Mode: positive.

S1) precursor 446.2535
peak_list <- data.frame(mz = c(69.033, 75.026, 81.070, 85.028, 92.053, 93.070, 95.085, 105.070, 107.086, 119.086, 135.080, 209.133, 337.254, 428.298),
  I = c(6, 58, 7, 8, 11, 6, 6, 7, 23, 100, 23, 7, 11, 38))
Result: Ion C25H36NO6+, likely [M+NH4]+ of C25H32O6; structure open. A better scan would help confirm this. Observed at 409 s.
Assigned peaks: 69.033 = C4H5O+ | 81.070 = C6H9+ | 85.028 = C4H5O2+ | 93.070 = C7H9+ | 95.085 = C7H11+ | 105.070 = C8H9+ | 107.086 = C8H11+ | 119.086 = C9H11+ | 135.080 = C9H11O+ | 209.133 = C16H17+
Structure candidates for C25H32O6 [M+NH4]+, most likely first: Cc1ccc(C2OC(C(O)CO)C3OC(c4ccc(C)c(C)c4)OC(C)C3O2)cc1C: 0.11 | Cc1ccc(C2OC3COC(c4ccc(C(C)C)cc4)OC3C(C(O)CO)O2)cc1C: 0.07 | Cc1ccc(C2OCC3OC(c4ccc(C(C)C)cc4)OC(C(O)CO)C3O2)cc1C: 0.04 | not listed: 0.78

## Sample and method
Source: Mus musculus
MS platform: Q Exactive
Preparation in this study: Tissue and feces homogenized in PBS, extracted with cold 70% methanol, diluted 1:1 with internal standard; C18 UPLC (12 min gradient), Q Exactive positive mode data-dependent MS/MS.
Genotype: Baat knockout
Extract: 70% methanol
Material: feces
Project: BAAT knockout mouse metabolome
MassIVE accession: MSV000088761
